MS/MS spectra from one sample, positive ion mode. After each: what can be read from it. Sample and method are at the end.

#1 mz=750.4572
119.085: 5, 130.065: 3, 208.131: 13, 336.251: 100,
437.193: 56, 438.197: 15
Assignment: Tentative formulas, best first: C37H69NO12P+ (score 0.20, explains 97%). It comes off at 632 s.

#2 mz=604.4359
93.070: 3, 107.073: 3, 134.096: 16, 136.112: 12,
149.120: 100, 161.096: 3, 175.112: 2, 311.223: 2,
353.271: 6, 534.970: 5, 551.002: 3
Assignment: By mass alone: 136.112 C9H14N+, 134.096 C9H12N+. Tentative formulas, best first: C39H58NO4+ (score 0.17, explains 90%); C32H63NO7P+ (score 0.08, explains 90%). It comes off at 649 s.

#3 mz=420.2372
95.085: 9 [C7H11+], 109.101: 18 [C8H13+], 111.081: 4 [C7H11O+], 123.117: 3,
125.096: 7 [C8H13O+], 139.075: 11 [C8H11O2+], 149.133: 11 [C11H17+], 151.148: 10 [C11H19+],
153.091: 4, 167.144: 10 [C11H19O+], 195.138: 30 [C12H19O2+], 203.070: 4 [C12H11O3+],
243.065: 16, 271.132: 4, 281.153: 5, 299.127: 65,
301.142: 10 [C18H21O4+], 329.139: 4, 357.206: 4, 367.226: 7,
385.201: 100 [C23H29O5+ (H2O + NH3 lost)], 403.213: 3
Assignment: Best ion formula, uncertain: C23H34NO6+. (p = 0.76). It comes off at 659 s.

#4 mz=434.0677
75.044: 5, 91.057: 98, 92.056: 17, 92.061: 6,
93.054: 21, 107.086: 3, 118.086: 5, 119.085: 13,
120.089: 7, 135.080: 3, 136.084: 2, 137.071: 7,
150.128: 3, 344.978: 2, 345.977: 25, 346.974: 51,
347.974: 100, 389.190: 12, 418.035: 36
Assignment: By mass alone: 119.085 C9H11+, 118.086 C5H12NO2+, 93.054 C3H9O3+, 75.044 C3H7O2+. It comes off at 636 s.

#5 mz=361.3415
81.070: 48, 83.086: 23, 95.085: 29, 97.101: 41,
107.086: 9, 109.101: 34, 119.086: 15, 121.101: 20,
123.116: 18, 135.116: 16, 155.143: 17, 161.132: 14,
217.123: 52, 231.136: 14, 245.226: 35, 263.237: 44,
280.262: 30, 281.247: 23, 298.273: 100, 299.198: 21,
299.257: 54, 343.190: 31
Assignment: By mass alone: 161.132 C12H17+, 135.116 C10H15+, 123.116 C9H15+, 121.101 C9H13+, 119.086 C9H11+, 109.101 C8H13+, 107.086 C8H11+, 97.101 C7H13+, 95.085 C7H11+, 83.086 C6H11+, 81.070 C6H9+. It comes off at 638 s.

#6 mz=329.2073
81.070: 5 [C6H9+], 83.085: 2 [C6H11+], 93.070: 2 [C7H9+], 95.086: 5 [C7H11+],
96.995: 1, 97.101: 2 [C7H13+], 98.984: 31, 100.112: 4,
101.071: 4, 107.085: 2 [C8H11+], 109.101: 4 [C8H13+], 121.101: 5 [C9H13+],
123.117: 1 [C9H15+], 135.117: 2 [C10H15+], 174.992: 2, 187.112: 4 [C13H15O+],
197.117: 2 [C11H17O3+], 269.189: 2 [C19H25O+ (H5NaO2 lost)], 293.211: 5 [C18H29O3+ (CHNa lost)], 294.243: 2,
311.201: 4, 329.208: 100 [precursor]
Assignment: Best ion formula, uncertain: C19H30NaO3+. (p = 0.57). It comes off at 640 s.

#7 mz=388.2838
81.070: 4 [C6H9+], 83.086: 2 [C6H11+], 85.101: 2 [C6H13+], 86.097: 12 [C5H12N+],
91.054: 3 [C7H7+], 95.086: 4 [C7H11+], 107.085: 2 [C8H11+], 109.101: 3 [C8H13+],
114.091: 4 [C6H12NO+], 123.117: 2 [C9H15+], 147.117: 2 [C11H15+], 175.015: 5,
219.174: 2 [C15H23O+], 231.078: 2, 259.073: 2, 296.331: 2,
315.135: 14, 335.295: 4 [C22H39O2+ (NNaO lost)], 343.264: 6, 370.277: 2,
371.197: 6, 388.284: 100 [precursor]
Assignment: Best ion formula, uncertain: C22H39NNaO3+. Another ion of the same compound would help confirm this. (p = 0.62). It comes off at 670 s.

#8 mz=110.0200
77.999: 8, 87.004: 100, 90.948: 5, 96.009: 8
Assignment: Reads as magnesium adduct ion (MgC2H4N3O+). (p = 0.92). It comes off at 660 s.

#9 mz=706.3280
87.044: 4 [C4H7O2+], 155.070: 100 [C8H11O3+], 173.081: 3, 184.073: 19 [C9H12O4+•],
241.107: 11 [C12H17O5+], 259.117: 4, 327.144: 2, 345.155: 3
Assignment: Best ion formula, uncertain: C32H52NO16+. Another ion of the same compound would help confirm this. (p = 0.70). It comes off at 651 s.

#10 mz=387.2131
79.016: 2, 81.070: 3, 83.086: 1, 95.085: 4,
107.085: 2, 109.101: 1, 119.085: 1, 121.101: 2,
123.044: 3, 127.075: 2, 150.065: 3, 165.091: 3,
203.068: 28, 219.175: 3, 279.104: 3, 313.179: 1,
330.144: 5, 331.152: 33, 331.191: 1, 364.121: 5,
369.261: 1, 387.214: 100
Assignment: Neutral losses: C4H8 to 331.152. By mass alone: 121.101 C9H13+, 95.085 C7H11+, 81.070 C6H9+. It comes off at 651 s.

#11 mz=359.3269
81.070: 17 [C6H9+], 95.085: 21 [C7H11+], 107.086: 9 [C8H11+], 109.101: 31 [C8H13+],
121.101: 20 [C9H13+], 123.117: 11 [C9H15+], 135.117: 11 [C10H15+], 139.112: 8 [C9H15O+],
141.091: 11 [C8H13O2+], 141.127: 27 [C9H17O+], 156.102: 7 [C8H14NO2+], 156.139: 17 [C9H18NO+],
158.118: 68 [C8H16NO2+], 159.102: 19 [C8H15O3+], 172.133: 21 [C9H18NO2+], 173.117: 16 [C9H17O3+],
233.226: 21 [C17H29+], 243.211: 8, 261.221: 16, 266.082: 8,
279.232: 39, 296.258: 100 [C18H34NO2+ (C2H9NO lost)]
Assignment: Best ion formula, uncertain: C20H43N2O3+. (p = 0.67). It comes off at 639 s.

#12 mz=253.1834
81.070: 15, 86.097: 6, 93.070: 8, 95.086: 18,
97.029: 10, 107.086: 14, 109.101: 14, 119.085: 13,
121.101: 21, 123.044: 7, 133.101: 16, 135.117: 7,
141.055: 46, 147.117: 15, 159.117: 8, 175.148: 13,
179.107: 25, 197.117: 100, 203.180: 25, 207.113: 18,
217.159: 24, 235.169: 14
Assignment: Unassigned. It comes off at 660 s.

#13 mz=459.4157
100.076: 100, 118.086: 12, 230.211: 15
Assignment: By mass alone: 118.086 C5H12NO2+. Tentative formulas, best first: C26H55N2O4+ (score 0.14, explains 94%). It comes off at 641 s.

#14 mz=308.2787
81.070: 22 [C6H9+], 89.060: 59, 91.054: 10 [C7H7+], 93.070: 18 [C7H9+],
95.085: 21 [C7H11+], 105.070: 11 [C8H9+], 107.085: 11 [C8H11+], 109.101: 17 [C8H13+],
121.101: 19 [C9H13+], 133.086: 21, 133.101: 24 [C10H13+], 134.097: 9,
147.117: 10 [C11H15+], 151.097: 26 [C6H15O4+], 154.123: 31 [C9H16NO+], 245.189: 35,
263.222: 11 [C14H31O4+ (C2H7N lost)], 272.203: 30, 273.185: 100, 290.213: 34,
291.195: 30, 291.231: 26
Assignment: Best ion formula, uncertain: C16H38NO4+. This spectrum alone may not be enough to confirm it. (p = 0.68). It comes off at 634 s.

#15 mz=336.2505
180.099: 42 [C8H15NNaO2+], 194.115: 11 [C9H17NNaO2+], 336.251: 100 [precursor]
Assignment: Best ion formula, uncertain: C18H35NNaO3+. (p = 0.58). It comes off at 638 s.

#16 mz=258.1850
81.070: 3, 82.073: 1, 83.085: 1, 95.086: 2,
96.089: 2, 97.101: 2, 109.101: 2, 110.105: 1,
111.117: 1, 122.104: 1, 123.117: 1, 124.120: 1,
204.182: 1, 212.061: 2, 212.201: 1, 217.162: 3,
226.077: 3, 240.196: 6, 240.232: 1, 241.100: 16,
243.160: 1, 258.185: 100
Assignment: By mass alone: 123.117 C9H15+, 109.101 C8H13+, 97.101 C7H13+, 95.086 C7H11+, 83.085 C6H11+, 81.070 C6H9+. It comes off at 671 s.

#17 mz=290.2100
178.086: 91 [C10H12NO2+], 234.149: 100 [C14H20NO2+ (C4H8 lost)], 290.211: 67 [precursor]
Assignment: C18H28NO2+; most likely C18H27NO2 as [M+H]+. No structure assigned. (p = 0.87). It comes off at 663 s.
Chance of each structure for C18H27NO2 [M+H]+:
  13% 1-(3,5-ditert-butyl-4-hydroxyphenyl)pyrrolidin-2-one, CC(C)(C)c1cc(N2CCCC2=O)cc(C(C)(C)C)c1O
  87% not listed

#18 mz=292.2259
79.054: 4 [C6H7+], 81.070: 6 [C6H9+], 91.054: 4 [C7H7+], 93.070: 7 [C7H9+],
95.086: 9 [C7H11+], 105.070: 7 [C8H9+], 109.101: 5 [C8H13+], 115.075: 7 [C6H11O2+],
119.085: 7 [C9H11+], 121.101: 5 [C9H13+], 131.086: 4 [C10H11+], 133.101: 7 [C10H13+],
145.101: 5 [C11H13+], 159.117: 6 [C12H15+], 177.128: 5 [C12H17O+], 219.174: 12 [C15H23O+ (C3H7NO lost)],
251.144: 23, 257.194: 4, 274.181: 6, 274.217: 5 [C18H28NO+ (H2O lost)],
275.200: 15 [C18H27O2+ (NH3 lost)], 292.226: 100 [precursor]
Assignment: Best ion formula, uncertain: C18H30NO2+. (p = 0.82). It comes off at 643 s.

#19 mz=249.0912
81.070: 3, 95.049: 5 [C6H7O+], 95.085: 5, 105.034: 100 [C7H5O+],
105.070: 3, 107.049: 3, 109.101: 4, 119.086: 4,
121.101: 3, 130.159: 5, 133.065: 15 [C9H9O+], 133.101: 5,
147.117: 7, 171.044: 52 [C11H7O2+ (C6H6 lost)], 175.058: 7, 189.073: 15,
189.163: 4, 203.089: 14, 217.105: 3, 231.174: 7,
232.128: 53, 249.091: 52 [precursor]
Assignment: C17H13O2+; most likely C17H12O2 as [M+H]+. No structure assigned. (p = 0.80). It comes off at 670 s.

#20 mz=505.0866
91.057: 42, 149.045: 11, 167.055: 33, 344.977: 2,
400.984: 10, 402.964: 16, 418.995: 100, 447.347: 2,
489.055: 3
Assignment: Not annotated. It comes off at 654 s.

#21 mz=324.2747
81.070: 3, 83.086: 3, 85.065: 3, 87.044: 13 [C4H7O2+],
89.060: 100 [C4H9O2+], 93.070: 3, 95.085: 4 [C7H11+], 97.101: 3,
107.070: 6 [C4H11O3+], 107.085: 3, 109.101: 4, 121.101: 3,
133.086: 42 [C6H13O3+], 151.096: 5 [C6H15O4+], 157.159: 3, 177.112: 11 [C8H17O4+],
195.123: 35 [C8H19O5+], 201.185: 7, 261.185: 4, 279.231: 3,
289.215: 5, 307.248: 45 [C16H35O5+ (NH3 lost)]
Assignment: [M+NH4]+ of C16H34O5; best candidate, uncertain: CCCCCCCCOCCOCCOCCOCCO. Likely class: Organooxygen compounds. (p = 0.70). It comes off at 633 s.
Chance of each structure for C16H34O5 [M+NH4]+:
  70% CCCCCCCCOCCOCCOCCOCCO
  30% not listed

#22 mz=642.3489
455.160: 1, 542.223: 2 [C38H28N3O+], 543.230: 19 [C38H29N3O+•], 570.255: 7 [C40H32N3O+ (C5H12 lost)],
584.269: 4 [C41H34N3O+ (C4H10 lost)], 585.280: 3 [C41H35N3O+•], 586.285: 2 [C41H36N3O+ (C4H8 lost)], 610.323: 1 [C44H40N3+ (CH4O lost)],
612.301: 12 [C43H38N3O+ (C2H6 lost)], 626.319: 1 [C44H40N3O+ (CH4 lost)], 627.328: 1, 642.348: 100 [precursor]
Assignment: C45H44N3O+; most likely C45H43N3O as [M+H]+. No structure assigned. (p = 0.74). It comes off at 634 s.
